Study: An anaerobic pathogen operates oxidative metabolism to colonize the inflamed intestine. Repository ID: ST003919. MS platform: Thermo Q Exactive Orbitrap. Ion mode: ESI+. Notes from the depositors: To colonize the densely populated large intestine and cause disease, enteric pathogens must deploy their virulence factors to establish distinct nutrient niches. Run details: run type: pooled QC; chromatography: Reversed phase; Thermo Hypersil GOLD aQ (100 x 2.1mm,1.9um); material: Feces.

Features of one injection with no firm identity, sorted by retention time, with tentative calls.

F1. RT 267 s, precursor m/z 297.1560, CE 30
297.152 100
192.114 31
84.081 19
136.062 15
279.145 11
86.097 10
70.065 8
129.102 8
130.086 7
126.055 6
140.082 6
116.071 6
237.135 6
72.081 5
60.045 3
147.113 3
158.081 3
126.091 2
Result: Precursor loses H2O to 279.145. Fragments with one fitting formula: 158.081 C7H12NO3+, 147.113 C6H15N2O2+, 140.082 C6H10N3O+, 136.062 C5H6N5+, 130.086 C6H12NO2+, 129.102 C6H13N2O+, 126.091 C7H12NO+, 126.055 C6H8NO2+, 116.071 C5H10NO2+, 86.097 C5H12N+, 84.081 C5H10N+, 72.081 C4H10N+, 70.065 C4H8N+, 60.045 C2H6NO+. Often a marker: 136.062 (protonated adenine), 86.097 (leucine or isoleucine immonium), 84.081 (lysine or pipecolate immonium); isomers are possible. No formula scored well. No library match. The spectrum may be mixed.

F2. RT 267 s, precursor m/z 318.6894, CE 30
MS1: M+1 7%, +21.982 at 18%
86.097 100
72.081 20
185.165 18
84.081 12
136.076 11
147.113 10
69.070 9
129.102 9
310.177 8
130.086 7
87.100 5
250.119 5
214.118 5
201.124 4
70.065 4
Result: Fragments with one fitting formula: 86.097 C5H12N+, 84.081 C5H10N+, 72.081 C4H10N+, 69.070 C5H9+. Often a marker: 86.097 (leucine or isoleucine immonium); isomers are possible. No formula scored well. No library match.

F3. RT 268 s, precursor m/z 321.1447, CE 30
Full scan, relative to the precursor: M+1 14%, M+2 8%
321.144 100 precursor
285.123 50 C16H17N2O3+ loss of 2 H2O
303.134 35 C16H19N2O4+ loss of H2O
70.065 8 C4H8N+
72.081 7 C4H10N+
84.081 7 C5H10N+
257.128 6 C15H17N2O2+ loss of CH2O2 + H2O
86.097 4 C5H12N+
267.113 3 C16H15N2O2+ loss of 3 H2O
116.071 3 C5H10NO2+
129.102 3 C6H13N2O+ loss of C10H8O4
152.071 3 C8H10NO2+ loss of C8H11NO3
189.088 2 C7H13N2O4+ loss of C9H8O
130.086 2 C6H12NO2+ loss of C10H9NO3
136.076 2 C8H10NO+ loss of C8H11NO4
270.101 2
Result: Tentatively Cc1ncc(CO)c(Cc2nc(C)c(O)c(CO)c2CO)c1O or a related isomer (C16H20N2O5, [M+H]+).
Structure candidates for C16H20N2O5 [M+H]+, most likely first: Cc1ncc(CO)c(Cc2nc(C)c(O)c(CO)c2CO)c1O, p=33% | CC1=C(O)C(=CO)C(CO)=CN1Cc1cnc(C)c(O)c1CO, p=13% | Cc1ncc(CO)c(CO)c1Oc1c(C)ncc(CO)c1CO, p=8% | Cc1ncc(Cc2nc(C)c(O)c(CO)c2CO)c(CO)c1O, p=4% | Cc1ncc(COCc2c(CO)cnc(C)c2O)c(CO)c1O, p=3% | none of these, p=39%

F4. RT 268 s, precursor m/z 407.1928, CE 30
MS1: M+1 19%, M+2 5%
347.171 100 C17H23N4O4+ loss of C2H4O2
407.193 64 precursor
389.182 34 C19H25N4O5+ loss of H2O
242.129 31 C14H16N3O+ loss of C5H11NO5
329.161 25 C17H21N4O3+ loss of C2H6O3
371.171 23 C19H23N4O4+ loss of 2 H2O
214.134 19 C13H16N3+ loss of C6H11NO6
86.097 15 C5H12N+
284.139 12 C16H18N3O2+ loss of C3H9NO4
317.161 12 C16H21N4O3+ loss of C3H6O3
305.160 10 C15H21N4O3+ loss of C4H6O3
84.081 9 C5H10N+
70.065 8 C4H8N+
266.129 8 C16H16N3O+ loss of C3H11NO5
256.145 7 C15H18N3O+ loss of C4H9NO5
260.139 6 C14H18N3O2+ loss of C5H9NO4
259.156 5 C14H19N4O+ loss of C5H8O5
224.119 5 C14H14N3+ loss of C5H13NO6
Result: Tentative composition C19H27N4O6+.

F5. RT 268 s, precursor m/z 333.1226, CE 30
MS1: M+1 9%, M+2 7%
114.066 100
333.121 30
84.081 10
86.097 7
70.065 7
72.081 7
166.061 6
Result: Formula candidates: C12H21N4O5S+ (score 0.70, explains 94%). If right, neutral C12H20N4O5S, [M+H]+. Under C12H21N4O5S+: assigned ions: 166.061 C7H8N3O2+, 114.066 C4H8N3O+, 86.097 C5H12N+, 84.081 C5H10N+, 72.081 C4H10N+, 70.065 C4H8N+. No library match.

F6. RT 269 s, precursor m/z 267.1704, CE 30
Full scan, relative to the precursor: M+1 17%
267.170 100 precursor
250.144 61 C14H20NO3+ loss of NH3
72.081 40 C4H10N+ from *CCCCN
137.060 31 C8H9O2+ from *Cc1ccc(O)c(OC)c1
179.070 12 C10H11O3+ from *C(=O)CCc1ccc(O)c(OC)c1
Result: Likely COc1cc(CCC(=O)NCCCCN)ccc1O (C14H22N2O3, [M+H]+).
Structure candidates for C14H22N2O3 [M+H]+, most likely first: COc1cc(CCC(=O)NCCCCN)ccc1O, p=76% | none of these, p=24%

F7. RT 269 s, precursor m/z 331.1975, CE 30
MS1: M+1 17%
186.124 100 C8H16N3O2+ loss of C6H11NO3
214.119 61 C9H16N3O3+ loss of C5H11NO2
72.081 50 C4H10N+
169.097 16 C8H13N2O2+ loss of C6H14N2O3
141.102 16 C7H13N2O+ loss of C7H14N2O4
127.087 12 C6H11N2O+
84.081 8 C5H10N+
118.086 7 C5H12NO2+
70.065 6 C4H8N+
297.145 6
86.097 6 C5H12N+
116.071 5 C5H10NO2+
120.081 5 C8H10N+
331.198 5 precursor
152.070 5 C8H10NO2+ loss of C6H17N3O3
Result: Tentatively Asn-Val-Val, CC(C)C(NC(=O)C(NC(=O)C(N)CC(N)=O)C(C)C)C(=O)O or a related isomer (C14H26N4O5, [M+H]+).
Structure candidates for C14H26N4O5 [M+H]+, most likely first: Asn-Val-Val, CC(C)C(NC(=O)C(NC(=O)C(N)CC(N)=O)C(C)C)C(=O)O, p=35% | Gln-Ala-Leu, CC(C)CC(NC(=O)C(C)NC(=O)C(N)CCC(N)=O)C(=O)O, p=4% | none of these, p=61%

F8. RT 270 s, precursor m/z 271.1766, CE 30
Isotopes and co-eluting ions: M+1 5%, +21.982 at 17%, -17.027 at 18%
72.081 100 C4H10N+ loss of C8H13N3O3
86.097 41 C5H12N+ loss of C7H11N3O3
185.165 30 C10H21N2O+ loss of C2H2N2O2
70.065 25 C4H8N+
175.119 13 C6H15N4O2+ loss of C6H8O
55.055 9 C4H7+
213.160 7 C11H21N2O2+ loss of CH2N2O
127.087 7 C6H11N2O+ loss of C6H12N2O2
255.146 4 C11H19N4O3+ loss of CH4
215.115 4 C8H15N4O3+ loss of C4H8
84.081 4 C5H10N+ loss of C7H13N3O3
Result: Tentative composition C12H23N4O3+.
